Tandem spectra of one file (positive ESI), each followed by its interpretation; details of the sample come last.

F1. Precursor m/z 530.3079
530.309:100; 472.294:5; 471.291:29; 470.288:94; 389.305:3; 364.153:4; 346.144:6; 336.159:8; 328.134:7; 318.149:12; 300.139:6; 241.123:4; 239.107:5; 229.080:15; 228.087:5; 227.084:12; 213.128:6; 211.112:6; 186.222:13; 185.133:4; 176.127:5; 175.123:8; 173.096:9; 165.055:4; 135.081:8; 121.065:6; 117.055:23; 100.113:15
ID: Likely formula C28H45NO7 ([M+Na]+, ion C28H45NNaO7+). Likely class: Steroids and steroid derivatives. A better scan would help confirm this. Eluted at 563 s.
Peak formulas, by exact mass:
- 100.113 = C6H14N+
- 117.055 = C5H9O3+
- 121.065 = C8H9O+
- 135.081 = C9H11O+
- 165.055 = C9H9O3+
- 173.096 = C12H13O+
- 185.133 = C14H17+
- 186.222 = C12H28N+
- 211.112 = C15H15O+
- 213.128 = C15H17O+
- 239.107 = C16H15O2+
- 241.123 = C16H17O2+
- 470.288 = C26H41NNaO5+ (loss of C2H4O2)
- 530.309 = C28H45NNaO7+ (precursor)

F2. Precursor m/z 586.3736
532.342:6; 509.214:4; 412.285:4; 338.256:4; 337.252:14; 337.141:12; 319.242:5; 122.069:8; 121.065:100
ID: Ion formula probably C34H52NO7+. Eluted at 564 s.
Peak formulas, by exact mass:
- 121.065 = C8H9O+
- 319.242 = C24H31+
- 337.252 = C24H33O+
- 532.342 = C34H46NO4+ (loss of 3 H2O)

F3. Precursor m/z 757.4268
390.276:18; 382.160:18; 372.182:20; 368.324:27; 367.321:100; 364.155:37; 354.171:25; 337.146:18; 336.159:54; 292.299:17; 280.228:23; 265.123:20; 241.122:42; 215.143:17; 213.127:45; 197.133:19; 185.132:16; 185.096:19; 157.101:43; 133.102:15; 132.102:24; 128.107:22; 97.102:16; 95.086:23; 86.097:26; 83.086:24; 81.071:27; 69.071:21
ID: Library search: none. Tentative formulas, best first: C41H61N2O11+, score 0.19. Low-mass fragments fit 157.101 C12H13+, 133.102 C10H13+, 132.102 C6H14NO2+, 128.107 C7H14NO+, 97.102 C7H13+, 95.086 C7H11+, 86.097 C5H12N+, 83.086 C6H11+, 81.071 C6H9+, 69.071 C5H9+. Commonly read as 86.097 (leucine or isoleucine immonium), though other structures fit. Eluted at 564 s.

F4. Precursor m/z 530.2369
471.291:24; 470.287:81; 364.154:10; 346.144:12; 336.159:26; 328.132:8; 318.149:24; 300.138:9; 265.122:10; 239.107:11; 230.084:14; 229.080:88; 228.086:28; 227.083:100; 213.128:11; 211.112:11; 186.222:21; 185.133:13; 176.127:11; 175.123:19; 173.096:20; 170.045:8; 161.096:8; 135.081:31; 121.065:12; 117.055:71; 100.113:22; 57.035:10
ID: Ion formula probably C28H36NO9+. Another ion of the same compound would help confirm this. Eluted at 566 s.
Peak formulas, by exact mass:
- 57.035 = C3H5O+
- 100.113 = C6H14N+
- 117.055 = C5H9O3+
- 121.065 = C8H9O+
- 135.081 = C9H11O+
- 161.096 = C11H13O+
- 170.045 = C7H8NO4+
- 173.096 = C12H13O+
- 185.133 = C14H17+
- 186.222 = C12H28N+
- 211.112 = C15H15O+
- 213.128 = C15H17O+
- 239.107 = C16H15O2+
- 318.149 = C21H20NO2+
- 336.159 = C21H22NO3+ (loss of C7H14O6)
- 346.144 = C19H22O6+•
- 364.154 = C22H22NO4+ (loss of C6H14O5)

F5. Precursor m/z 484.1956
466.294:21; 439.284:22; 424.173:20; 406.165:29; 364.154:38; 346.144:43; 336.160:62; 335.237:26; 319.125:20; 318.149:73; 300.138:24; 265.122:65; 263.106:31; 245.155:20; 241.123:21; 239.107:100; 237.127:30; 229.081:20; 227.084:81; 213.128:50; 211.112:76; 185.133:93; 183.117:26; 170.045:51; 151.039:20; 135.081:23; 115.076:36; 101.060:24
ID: Likely formula C26H29NO8 ([M+H]+, ion C26H30NO8+). Eluted at 567 s.
Peak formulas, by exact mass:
- 101.060 = C5H9O2+
- 115.076 = C6H11O2+
- 135.081 = C9H11O+
- 151.039 = C8H7O3+
- 170.045 = C7H8NO4+
- 183.117 = C14H15+
- 185.133 = C14H17+
- 211.112 = C15H15O+
- 213.128 = C15H17O+
- 239.107 = C16H15O2+
- 241.123 = C16H17O2+
- 245.155 = C16H21O2+
- 265.122 = C18H17O2+
- 300.138 = C21H18NO+ (loss of C5H12O7)
- 318.149 = C21H20NO2+ (loss of C5H10O6)
- 336.160 = C21H22NO3+ (loss of C5H8O5)
- 346.144 = C22H20NO3+ (loss of C4H10O5)
- 364.154 = C19H24O7+•

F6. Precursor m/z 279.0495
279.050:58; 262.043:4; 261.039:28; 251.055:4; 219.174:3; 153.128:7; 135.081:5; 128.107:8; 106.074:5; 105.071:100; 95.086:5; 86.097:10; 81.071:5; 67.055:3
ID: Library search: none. No formula scored well. Precursor loses H2O to 261.039. Low-mass fragments fit 105.071 C8H9+, 81.071 C6H9+. Eluted at 569 s.

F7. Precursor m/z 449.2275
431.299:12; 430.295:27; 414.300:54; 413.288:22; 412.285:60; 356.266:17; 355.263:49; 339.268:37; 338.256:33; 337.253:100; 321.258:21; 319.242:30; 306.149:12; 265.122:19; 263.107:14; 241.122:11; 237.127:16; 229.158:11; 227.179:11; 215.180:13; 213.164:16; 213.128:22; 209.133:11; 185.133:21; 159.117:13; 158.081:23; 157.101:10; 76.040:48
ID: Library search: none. No formula scored well. Low-mass fragments fit 159.117 C12H15+, 157.101 C12H13+, 76.040 C2H6NO2+. Eluted at 575 s.

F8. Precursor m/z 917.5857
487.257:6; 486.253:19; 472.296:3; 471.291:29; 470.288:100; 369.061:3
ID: Ion formula probably C52H82N2NaO10+. Eluted at 580 s.

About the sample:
Species: Fusarium fujikuroi
Acquired on: Q Exactive
Sample: medium: low-nitrogen ICI medium (6 mM NH4NO3); material: culture extract; treatment: conditioned medium of R. solanacearum ΔrmyA mutant (no ralsolamycin)
Project: Fusarium
